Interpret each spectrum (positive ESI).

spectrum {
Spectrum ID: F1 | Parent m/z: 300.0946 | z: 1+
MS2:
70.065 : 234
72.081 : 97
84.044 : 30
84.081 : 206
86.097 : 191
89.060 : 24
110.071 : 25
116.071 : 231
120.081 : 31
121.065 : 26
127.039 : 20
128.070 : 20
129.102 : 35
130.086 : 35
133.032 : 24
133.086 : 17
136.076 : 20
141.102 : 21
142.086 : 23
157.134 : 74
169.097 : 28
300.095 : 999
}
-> Best ion formula, uncertain: C13H15N3NaO4+. Another ion of the same compound would help confirm this. RT = 1.5 min

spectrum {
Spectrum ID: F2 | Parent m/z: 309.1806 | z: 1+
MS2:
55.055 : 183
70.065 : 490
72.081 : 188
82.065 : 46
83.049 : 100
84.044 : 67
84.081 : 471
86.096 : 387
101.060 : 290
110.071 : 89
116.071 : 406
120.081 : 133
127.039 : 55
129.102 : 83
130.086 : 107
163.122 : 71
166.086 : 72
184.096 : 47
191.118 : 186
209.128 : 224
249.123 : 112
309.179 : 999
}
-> Neutral losses: C6H10O4 to 163.122. By mass alone: 116.071 C5H10NO2+, 86.096 C5H12N+, 84.081 C5H10N+, 72.081 C4H10N+, 70.065 C4H8N+. Commonly read as 86.096 (leucine or isoleucine immonium), 84.081 (lysine or pipecolate immonium), 70.065 (proline immonium), though other structures fit. Formula candidates: C16H25N2O4+, score 0.50. Top candidate: [M+H]+ of C16H24N2O4. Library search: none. RT = 1.6 min

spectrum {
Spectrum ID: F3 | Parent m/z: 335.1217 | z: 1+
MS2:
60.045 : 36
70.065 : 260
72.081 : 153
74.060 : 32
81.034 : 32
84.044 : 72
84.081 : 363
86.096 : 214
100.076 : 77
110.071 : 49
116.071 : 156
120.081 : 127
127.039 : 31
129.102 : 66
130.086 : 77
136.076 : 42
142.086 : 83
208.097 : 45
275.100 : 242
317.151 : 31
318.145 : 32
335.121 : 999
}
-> Neutral losses: C2H4O2 to 275.100. By mass alone: 116.071 C5H10NO2+, 86.096 C5H12N+, 84.081 C5H10N+, 72.081 C4H10N+, 70.065 C4H8N+. Commonly read as 86.096 (leucine or isoleucine immonium), 84.081 (lysine or pipecolate immonium), 70.065 (proline immonium), though other structures fit. Formula: undetermined. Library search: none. RT = 1.6 min

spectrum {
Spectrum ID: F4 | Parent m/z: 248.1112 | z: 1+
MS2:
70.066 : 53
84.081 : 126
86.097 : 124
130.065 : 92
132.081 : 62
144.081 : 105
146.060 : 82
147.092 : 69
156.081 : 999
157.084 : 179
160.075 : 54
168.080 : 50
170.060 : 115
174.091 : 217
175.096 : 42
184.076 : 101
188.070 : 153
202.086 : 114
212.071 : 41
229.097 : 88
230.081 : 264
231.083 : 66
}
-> By mass alone: 156.081 C11H10N+, 144.081 C10H10N+, 130.065 C9H8N+, 86.097 C5H12N+, 84.081 C5H10N+. Formula candidates: C14H18NOS+, score 0.23. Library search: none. RT = 1.6 min

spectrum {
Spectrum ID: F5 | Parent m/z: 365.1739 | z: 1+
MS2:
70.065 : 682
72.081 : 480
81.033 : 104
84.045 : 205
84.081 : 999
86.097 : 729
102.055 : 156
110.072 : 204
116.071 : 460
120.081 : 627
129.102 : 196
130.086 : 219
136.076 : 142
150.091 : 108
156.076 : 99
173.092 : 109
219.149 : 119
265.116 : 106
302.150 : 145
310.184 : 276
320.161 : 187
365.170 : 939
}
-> By mass alone: 120.081 C8H10N+, 86.097 C5H12N+, 84.081 C5H10N+, 72.081 C4H10N+, 70.065 C4H8N+. Commonly read as 120.081 (phenylalanine immonium), 86.097 (leucine or isoleucine immonium), 84.081 (lysine or pipecolate immonium), though other structures fit. Formula: undetermined. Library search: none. RT = 1.6 min

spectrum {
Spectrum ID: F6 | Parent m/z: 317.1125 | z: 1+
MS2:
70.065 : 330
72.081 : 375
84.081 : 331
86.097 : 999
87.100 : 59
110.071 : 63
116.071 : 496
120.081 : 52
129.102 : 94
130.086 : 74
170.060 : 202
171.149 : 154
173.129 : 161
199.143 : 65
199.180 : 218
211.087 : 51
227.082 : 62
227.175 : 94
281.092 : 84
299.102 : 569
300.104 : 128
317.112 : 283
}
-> Neutral losses: H2O to 299.102. By mass alone: 116.071 C5H10NO2+, 86.097 C5H12N+, 84.081 C5H10N+, 72.081 C4H10N+, 70.065 C4H8N+. Commonly read as 86.097 (leucine or isoleucine immonium), 84.081 (lysine or pipecolate immonium), 70.065 (proline immonium), though other structures fit. Formula candidates: C16H17N2O5+, score 0.89. Top candidate: [M+H]+ of C16H16N2O5. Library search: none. RT = 1.6 min

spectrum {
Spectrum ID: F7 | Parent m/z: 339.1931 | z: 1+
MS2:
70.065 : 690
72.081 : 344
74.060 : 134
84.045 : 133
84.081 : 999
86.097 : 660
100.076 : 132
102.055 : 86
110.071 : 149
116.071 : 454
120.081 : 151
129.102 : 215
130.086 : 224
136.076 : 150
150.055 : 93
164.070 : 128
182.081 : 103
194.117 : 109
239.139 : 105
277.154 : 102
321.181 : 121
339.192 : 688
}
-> Assigned ions: 129.102 C6H13N2O+, 116.071 C5H10NO2+, 86.097 C5H12N+, 84.081 C5H10N+, 72.081 C4H10N+, 70.065 C4H8N+. Likely formula C17H26N2O5 ([M+H]+, ion C17H27N2O5+). Class: Carboxylic acids and derivatives. RT = 1.6 min

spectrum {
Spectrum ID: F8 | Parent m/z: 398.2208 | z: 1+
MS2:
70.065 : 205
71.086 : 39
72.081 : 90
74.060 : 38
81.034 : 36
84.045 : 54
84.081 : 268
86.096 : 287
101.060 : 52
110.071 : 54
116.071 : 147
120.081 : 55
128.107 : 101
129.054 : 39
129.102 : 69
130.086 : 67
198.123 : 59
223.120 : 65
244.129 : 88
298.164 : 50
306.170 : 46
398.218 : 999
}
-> By mass alone: 116.071 C5H10NO2+, 86.096 C5H12N+, 84.081 C5H10N+, 72.081 C4H10N+, 70.065 C4H8N+. Commonly read as 86.096 (leucine or isoleucine immonium), 84.081 (lysine or pipecolate immonium), 70.065 (proline immonium), though other structures fit. Formula: undetermined. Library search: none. RT = 1.6 min

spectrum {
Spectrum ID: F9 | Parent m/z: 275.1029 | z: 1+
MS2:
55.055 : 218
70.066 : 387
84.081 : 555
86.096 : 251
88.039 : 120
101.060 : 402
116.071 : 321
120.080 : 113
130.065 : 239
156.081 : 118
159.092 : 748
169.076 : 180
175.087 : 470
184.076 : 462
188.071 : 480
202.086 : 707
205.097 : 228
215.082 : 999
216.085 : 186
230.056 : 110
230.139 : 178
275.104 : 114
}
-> Neutral losses: C2H4O2 to 215.082. By mass alone: 159.092 C10H11N2+, 130.065 C9H8N+, 116.071 C5H10NO2+, 84.081 C5H10N+, 70.066 C4H8N+. Commonly read as 159.092 (tryptophan immonium), 130.065 (indole methylene), 84.081 (lysine or pipecolate immonium), though other structures fit. Formula candidates: C14H15N2O4+, score 0.58. Top candidate: [M+H]+ of C14H14N2O4. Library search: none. RT = 1.6 min

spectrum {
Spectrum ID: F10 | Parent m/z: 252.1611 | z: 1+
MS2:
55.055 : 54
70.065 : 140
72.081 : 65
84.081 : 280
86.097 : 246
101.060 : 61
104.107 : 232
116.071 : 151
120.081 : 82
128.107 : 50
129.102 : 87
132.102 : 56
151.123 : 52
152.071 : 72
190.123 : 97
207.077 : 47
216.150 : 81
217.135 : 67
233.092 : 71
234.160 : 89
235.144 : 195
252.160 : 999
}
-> By mass alone: 116.071 C5H10NO2+, 104.107 C5H14NO+, 86.097 C5H12N+, 84.081 C5H10N+, 70.065 C4H8N+. Commonly read as 104.107 (choline), 86.097 (leucine or isoleucine immonium), 84.081 (lysine or pipecolate immonium), though other structures fit. Formula: undetermined. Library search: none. RT = 1.6 min

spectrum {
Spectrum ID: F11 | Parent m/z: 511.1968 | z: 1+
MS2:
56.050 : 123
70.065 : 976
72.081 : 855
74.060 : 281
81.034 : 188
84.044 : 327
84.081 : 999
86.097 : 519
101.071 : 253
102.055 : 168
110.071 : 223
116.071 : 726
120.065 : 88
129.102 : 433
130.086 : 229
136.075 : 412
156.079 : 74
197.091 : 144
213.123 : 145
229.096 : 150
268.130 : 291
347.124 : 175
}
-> By mass alone: 116.071 C5H10NO2+, 86.097 C5H12N+, 84.081 C5H10N+, 72.081 C4H10N+, 70.065 C4H8N+. Commonly read as 86.097 (leucine or isoleucine immonium), 84.081 (lysine or pipecolate immonium), 70.065 (proline immonium), though other structures fit. Formula: undetermined. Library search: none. RT = 1.7 min

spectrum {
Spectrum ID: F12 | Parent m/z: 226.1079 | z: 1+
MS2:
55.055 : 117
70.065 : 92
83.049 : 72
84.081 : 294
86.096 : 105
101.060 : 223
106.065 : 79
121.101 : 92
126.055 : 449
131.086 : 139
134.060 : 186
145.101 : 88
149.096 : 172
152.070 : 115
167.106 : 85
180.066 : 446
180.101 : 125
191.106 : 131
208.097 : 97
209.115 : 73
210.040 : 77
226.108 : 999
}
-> Neutral losses: H2O to 208.097, C2H6O to 180.066. Likely formula C11H15NO4 ([M+H]+, ion C11H16NO4+). RT = 1.7 min

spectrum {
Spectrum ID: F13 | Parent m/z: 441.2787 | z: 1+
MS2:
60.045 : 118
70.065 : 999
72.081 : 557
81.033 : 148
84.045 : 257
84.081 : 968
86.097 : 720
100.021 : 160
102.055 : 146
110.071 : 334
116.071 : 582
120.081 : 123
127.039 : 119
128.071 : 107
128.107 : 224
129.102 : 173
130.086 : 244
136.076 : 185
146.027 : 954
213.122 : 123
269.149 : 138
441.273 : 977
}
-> By mass alone: 116.071 C5H10NO2+, 86.097 C5H12N+, 84.081 C5H10N+, 72.081 C4H10N+, 70.065 C4H8N+. Commonly read as 86.097 (leucine or isoleucine immonium), 84.081 (lysine or pipecolate immonium), 70.065 (proline immonium), though other structures fit. Formula candidates: C23H41N2O4S+, score 0.17. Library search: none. RT = 1.7 min

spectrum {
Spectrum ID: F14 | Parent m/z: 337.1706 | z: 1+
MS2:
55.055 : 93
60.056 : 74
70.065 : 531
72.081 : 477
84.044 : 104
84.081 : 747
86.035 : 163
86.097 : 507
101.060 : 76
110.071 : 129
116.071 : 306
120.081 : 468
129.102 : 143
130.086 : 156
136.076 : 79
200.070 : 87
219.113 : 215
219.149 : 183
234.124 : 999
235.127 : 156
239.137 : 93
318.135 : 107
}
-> By mass alone: 120.081 C8H10N+, 86.097 C5H12N+, 84.081 C5H10N+, 72.081 C4H10N+, 70.065 C4H8N+. Commonly read as 120.081 (phenylalanine immonium), 86.097 (leucine or isoleucine immonium), 84.081 (lysine or pipecolate immonium), though other structures fit. Formula: undetermined. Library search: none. RT = 1.7 min

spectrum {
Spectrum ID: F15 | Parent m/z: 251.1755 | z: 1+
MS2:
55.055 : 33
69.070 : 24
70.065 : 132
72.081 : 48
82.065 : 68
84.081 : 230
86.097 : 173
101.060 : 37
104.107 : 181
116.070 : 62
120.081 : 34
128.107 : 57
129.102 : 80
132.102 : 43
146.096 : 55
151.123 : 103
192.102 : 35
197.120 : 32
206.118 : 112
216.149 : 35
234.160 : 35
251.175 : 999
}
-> Neutral losses: C2H7N to 206.118, C3H9N to 192.102. By mass alone: 151.123 C9H15N2+, 104.107 C5H14NO+, 86.097 C5H12N+, 84.081 C5H10N+, 70.065 C4H8N+. Commonly read as 104.107 (choline), 86.097 (leucine or isoleucine immonium), 84.081 (lysine or pipecolate immonium), though other structures fit. Formula candidates: C14H23N2O2+, score 0.31. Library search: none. RT = 1.7 min

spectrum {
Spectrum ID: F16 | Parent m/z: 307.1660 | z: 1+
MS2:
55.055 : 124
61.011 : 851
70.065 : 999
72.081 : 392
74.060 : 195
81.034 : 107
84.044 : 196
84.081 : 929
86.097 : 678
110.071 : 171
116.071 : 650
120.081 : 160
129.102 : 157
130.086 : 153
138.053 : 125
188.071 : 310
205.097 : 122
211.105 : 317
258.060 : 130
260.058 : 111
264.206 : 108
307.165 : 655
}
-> Best ion formula, uncertain: C16H23N2O4+. The call may need more than this one scan. RT = 1.7 min

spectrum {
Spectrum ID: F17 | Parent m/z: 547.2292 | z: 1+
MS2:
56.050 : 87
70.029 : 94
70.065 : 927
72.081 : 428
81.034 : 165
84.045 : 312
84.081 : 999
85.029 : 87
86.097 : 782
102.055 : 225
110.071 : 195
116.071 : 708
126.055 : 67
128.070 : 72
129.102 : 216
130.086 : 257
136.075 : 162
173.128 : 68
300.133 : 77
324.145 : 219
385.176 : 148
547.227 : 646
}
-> Neutral losses: C6H10O5 to 385.176. By mass alone: 116.071 C5H10NO2+, 86.097 C5H12N+, 84.081 C5H10N+, 72.081 C4H10N+, 70.065 C4H8N+. Commonly read as 86.097 (leucine or isoleucine immonium), 84.081 (lysine or pipecolate immonium), 70.065 (proline immonium), though other structures fit. Formula: undetermined. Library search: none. RT = 1.7 min

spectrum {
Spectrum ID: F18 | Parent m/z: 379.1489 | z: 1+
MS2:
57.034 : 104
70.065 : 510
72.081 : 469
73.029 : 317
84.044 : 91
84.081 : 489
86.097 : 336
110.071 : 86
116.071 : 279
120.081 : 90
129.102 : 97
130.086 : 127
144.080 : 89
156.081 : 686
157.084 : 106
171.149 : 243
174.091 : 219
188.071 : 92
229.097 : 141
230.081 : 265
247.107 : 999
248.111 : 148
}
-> Neutral losses: C5H8O4 to 247.107. By mass alone: 156.081 C11H10N+, 86.097 C5H12N+, 84.081 C5H10N+, 72.081 C4H10N+, 70.065 C4H8N+. Commonly read as 84.081 (lysine or pipecolate immonium), 70.065 (proline immonium), though other structures fit. Formula candidates: C18H23N2O7+, score 0.39. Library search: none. RT = 1.7 min

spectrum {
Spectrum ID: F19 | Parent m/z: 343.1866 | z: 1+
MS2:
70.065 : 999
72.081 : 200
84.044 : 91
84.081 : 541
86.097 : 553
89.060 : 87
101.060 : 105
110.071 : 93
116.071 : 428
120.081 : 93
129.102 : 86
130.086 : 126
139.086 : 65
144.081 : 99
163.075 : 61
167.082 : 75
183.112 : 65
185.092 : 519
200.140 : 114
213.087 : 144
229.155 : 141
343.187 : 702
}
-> Main product ions: 185.092 C8H13N2O3+, 86.097 C5H12N+, 84.081 C5H10N+, 70.065 C4H8N+. Best ion formula, uncertain: C16H27N2O6+. RT = 1.7 min

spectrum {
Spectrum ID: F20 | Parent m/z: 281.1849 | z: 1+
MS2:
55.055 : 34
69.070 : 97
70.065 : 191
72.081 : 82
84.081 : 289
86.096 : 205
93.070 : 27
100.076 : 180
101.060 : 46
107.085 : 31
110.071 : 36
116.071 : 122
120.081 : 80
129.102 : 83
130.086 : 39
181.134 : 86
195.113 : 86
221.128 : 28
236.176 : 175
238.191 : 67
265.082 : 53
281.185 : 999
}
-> Best ion formula, uncertain: C15H25N2O3+. RT = 1.7 min

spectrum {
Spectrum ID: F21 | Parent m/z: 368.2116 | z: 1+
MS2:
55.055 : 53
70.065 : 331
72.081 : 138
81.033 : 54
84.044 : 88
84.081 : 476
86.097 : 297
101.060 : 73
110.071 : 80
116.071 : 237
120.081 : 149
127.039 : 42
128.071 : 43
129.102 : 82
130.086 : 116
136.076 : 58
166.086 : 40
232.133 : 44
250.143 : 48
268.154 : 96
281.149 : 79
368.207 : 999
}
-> By mass alone: 120.081 C8H10N+, 116.071 C5H10NO2+, 86.097 C5H12N+, 84.081 C5H10N+, 70.065 C4H8N+. Commonly read as 120.081 (phenylalanine immonium), 86.097 (leucine or isoleucine immonium), 84.081 (lysine or pipecolate immonium), though other structures fit. Formula: undetermined. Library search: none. RT = 1.8 min

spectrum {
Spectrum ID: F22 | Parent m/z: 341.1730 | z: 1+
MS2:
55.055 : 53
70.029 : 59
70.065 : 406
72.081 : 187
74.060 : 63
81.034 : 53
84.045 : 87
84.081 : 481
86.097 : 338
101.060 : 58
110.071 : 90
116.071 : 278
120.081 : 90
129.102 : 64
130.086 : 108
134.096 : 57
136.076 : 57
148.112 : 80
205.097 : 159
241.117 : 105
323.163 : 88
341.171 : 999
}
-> Neutral losses: H2O to 323.163. Likely formula C16H24N2O6 ([M+H]+, ion C16H25N2O6+). RT = 1.8 min.
Candidates for C16H24N2O6 [M+H]+, with the chance of each: Miridesap, O=C(O)C1CCCN1C(=O)CCCCC(=O)N1CCCC1C(=O)O, p=0.11; not listed, p=0.89

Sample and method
Sample origin: Mus musculus
Mass spectrometer: Q Exactive
Material: feces
Method: C18 UHPLC, Q Exactive, positive mode
Strain: C57BL/6N
Data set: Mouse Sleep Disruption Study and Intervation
